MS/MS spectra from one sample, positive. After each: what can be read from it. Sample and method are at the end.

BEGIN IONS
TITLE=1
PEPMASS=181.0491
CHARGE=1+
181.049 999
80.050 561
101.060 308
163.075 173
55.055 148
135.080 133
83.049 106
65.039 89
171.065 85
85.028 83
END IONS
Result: Ion formula C9H9O4+; adduct and structure open. Retention time: 141 s.

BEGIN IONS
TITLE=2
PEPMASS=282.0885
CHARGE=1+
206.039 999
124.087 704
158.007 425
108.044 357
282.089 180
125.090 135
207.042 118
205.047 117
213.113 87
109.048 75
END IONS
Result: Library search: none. No formula scored well. Fragments with one fitting formula: 124.087 C6H10N3+, 108.044 C6H6NO+. Retention time: 142 s.

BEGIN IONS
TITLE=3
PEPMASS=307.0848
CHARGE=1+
307.085 999 precursor
204.044 421 C6H10N3O3S+
124.087 381 C6H10N3+
184.006 260 C7H6NO3S+
241.108 172 C13H13N4O+
123.079 138 C6H9N3+•
136.039 120 C7H6NO2+
120.044 88 C7H6NO+
148.050 68 C7H6N3O+
93.033 62 C6H5O+
END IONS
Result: Likely Cc1cc(C)nc(NS(=O)(=O)c2ccc(NC=O)cc2)n1 (C13H14N4O3S, [M+H]+). Class: Benzene and substituted derivatives. Retention time: 142 s.
Possible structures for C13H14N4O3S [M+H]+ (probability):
- Cc1cc(C)nc(NS(=O)(=O)c2ccc(NC=O)cc2)n1, p=73%
- none of these, p=27%

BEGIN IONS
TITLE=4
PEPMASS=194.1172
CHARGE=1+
194.117 999 precursor
135.044 642 C8H7O2+
58.066 227 C3H8N+
107.049 95 C7H7O+
135.080 75 C9H11O+
150.128 28 C10H16N+
105.070 26 C8H9+
121.101 25
93.070 24
151.076 21
END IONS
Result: [M]+ of C11H16NO2; a weak lead is (4-carboxyphenyl)methyl-trimethylazanium, C[N+](C)(C)Cc1ccc(C(=O)O)cc1 or something close to it. Retention time: 145 s.
Possible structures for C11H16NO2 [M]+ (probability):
- (4-carboxyphenyl)methyl-trimethylazanium, C[N+](C)(C)Cc1ccc(C(=O)O)cc1, p=26%
- (3-carboxyphenyl)methyl-trimethylazanium, C[N+](C)(C)Cc1cccc(C(=O)O)c1, p=6%
- none of these, p=68%

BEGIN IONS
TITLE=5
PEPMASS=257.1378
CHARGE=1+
137.060 999 C8H9O2+
133.065 668 C9H9O+
165.091 292 C10H13O2+
105.070 200 C8H9+
211.076 83
57.034 60 C3H5O+
175.075 54 C11H11O2+
163.075 50 C10H11O2+
183.102 46 C10H15O3+
138.063 40
END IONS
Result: Tentatively 2-[4-(3-Hydroxypropyl)-2-methoxyphenoxy]-1,3-propanediol, COc1cc(CCCO)ccc1OC(CO)CO (C13H20O5, [M+H]+). Class: Phenol ethers. Retention time: 135 s.
Possible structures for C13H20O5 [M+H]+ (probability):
- 2-[4-(3-Hydroxypropyl)-2-methoxyphenoxy]-1,3-propanediol, COc1cc(CCCO)ccc1OC(CO)CO, p=65%
- none of these, p=35%

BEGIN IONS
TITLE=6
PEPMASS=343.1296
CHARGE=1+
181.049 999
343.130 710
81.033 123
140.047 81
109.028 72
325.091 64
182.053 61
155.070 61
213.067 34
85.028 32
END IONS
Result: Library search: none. Tentative formulas, best first: C16H24O6P+, score 0.49. Fragments with one fitting formula: 155.070 C8H11O3+, 109.028 C6H5O2+, 81.033 C5H5O+. Retention time: 148 s.

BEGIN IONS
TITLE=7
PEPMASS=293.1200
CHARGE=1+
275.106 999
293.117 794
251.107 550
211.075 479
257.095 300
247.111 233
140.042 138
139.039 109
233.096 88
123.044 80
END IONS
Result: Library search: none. No formula scored well. Fragments with one fitting formula: 139.039 C7H7O3+, 123.044 C7H7O2+. Retention time: 141 s.

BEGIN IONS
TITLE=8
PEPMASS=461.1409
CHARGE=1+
461.141 999 precursor
205.046 226 C9H10NaO4+
431.131 113 C20H24NaO9+
203.031 112 C9H8NaO4+
264.060 88 C11H13NaO6+•
234.050 76 C10H11NaO5+•
265.066 63
266.076 25 C11H15NaO6+•
457.357 19
315.131 18
END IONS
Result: C21H26NaO10+; most likely C21H26O10 as [M+Na]+. No structure assigned. Retention time: 148 s.
Possible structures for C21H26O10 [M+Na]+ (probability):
- COc1cc(C(O)C(CO)Oc2c(OC)cc(C(=O)C(O)CO)cc2OC)ccc1O (in silico), p=16%
- none of these, p=84%

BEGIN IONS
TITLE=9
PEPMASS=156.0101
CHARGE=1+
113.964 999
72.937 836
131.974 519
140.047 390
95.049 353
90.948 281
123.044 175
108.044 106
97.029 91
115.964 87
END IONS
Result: Likely inorganic or metal-containing ion. Retention time: 145 s.

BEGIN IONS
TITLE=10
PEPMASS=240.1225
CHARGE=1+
240.123 999 precursor
126.055 949 C6H8NO2+
195.080 84
69.070 64 C5H9+
223.076 31
194.072 23
END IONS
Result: C12H18NO4+; most likely C12H17NO4 as [M+H]+. No structure assigned. Retention time: 143 s.
Possible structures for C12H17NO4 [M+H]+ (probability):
- 6-(3-hydroxy-2-methyl-4-oxo-1-pyridinyl)hexanoic acid, Cc1c(O)c(=O)ccn1CCCCCC(=O)O, p=19%
- 6-(4-hydroxy-2-methyl-6-oxo-1-pyridinyl)hexanoic acid, Cc1cc(O)cc(=O)n1CCCCCC(=O)O, p=3%
- none of these, p=78%

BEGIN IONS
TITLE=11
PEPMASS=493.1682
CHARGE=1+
205.047 999 C9H10NaO4+
493.166 594 precursor
266.075 173 C11H15NaO6+•
343.656 34
127.869 33
END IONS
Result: Best ion formula, uncertain: C22H30NaO11+. A better scan would help confirm this. Retention time: 144 s.

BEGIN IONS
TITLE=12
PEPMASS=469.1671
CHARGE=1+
469.168 999 precursor
232.070 366 C11H13NaO4+•
185.042 117 C6H10NaO5+
113.021 86 C3H6NaO3+
259.079 80 C9H16NaO7+
438.150 62 C19H27NaO10+•
201.037 52 C6H10NaO6+
95.010 44 C3H4NaO2+
233.077 39
275.087 35
END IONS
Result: [M+Na]+ of C20H30O11; a weak lead is COc1cc(C=CCO)cc(OC)c1OC(CO)COC1OC(CO)C(O)C(O)C1O or something close to it. Class: Organooxygen compounds. Retention time: 147 s.
Possible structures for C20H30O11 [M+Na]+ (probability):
- COc1cc(C=CCO)cc(OC)c1OC(CO)COC1OC(CO)C(O)C(O)C1O, p=64%
- none of these, p=36%

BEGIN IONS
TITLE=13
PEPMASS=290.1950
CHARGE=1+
139.039 999 C7H7O3+
123.044 594 C7H7O2+
165.054 179
147.044 136 C9H7O2+
207.066 104
161.059 84
273.092 44
179.071 35
249.092 33
151.039 31
END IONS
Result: Best ion formula, uncertain: C14H28NO5+. A better scan would help confirm this. Retention time: 140 s.

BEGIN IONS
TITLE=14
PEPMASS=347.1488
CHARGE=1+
211.075 999 C14H11O2+
275.106 130 C19H15O2+
253.086 127 C16H13O3+
225.090 120 C15H13O2+
251.106 88 C17H15O2+
151.039 53 C8H7O3+
257.096 48 C19H13O+
233.095 40
185.080 39
147.044 37
END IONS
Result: C19H23O6+; most likely C19H22O6 as [M+H]+. No structure assigned. Retention time: 138 s.
Possible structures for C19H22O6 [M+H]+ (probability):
- Oc1ccc2cc1-c1cc(ccc1O)CC(O)C(O)CC(O)C(O)C2, p=48%
- Oc1ccc2cc1-c1cc(ccc1O)CC(O)C(O)C(O)CC(O)C2, p=8%
- none of these, p=44%

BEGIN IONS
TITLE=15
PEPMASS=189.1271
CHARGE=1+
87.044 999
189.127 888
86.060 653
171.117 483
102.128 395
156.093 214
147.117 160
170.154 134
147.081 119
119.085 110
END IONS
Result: Ion formula C13H17O+; adduct and structure open. Retention time: 138 s.

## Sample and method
Sample origin: Homo sapiens
Acquired on: Q Exactive
Sample: material: stool; extract: ethanol-water (9:1); treatment: baseline (normal sleep); method: C18 reverse phase, positive mode, Q Exactive; time: visit 2
Data set: ONR Primary - Stool
MassIVE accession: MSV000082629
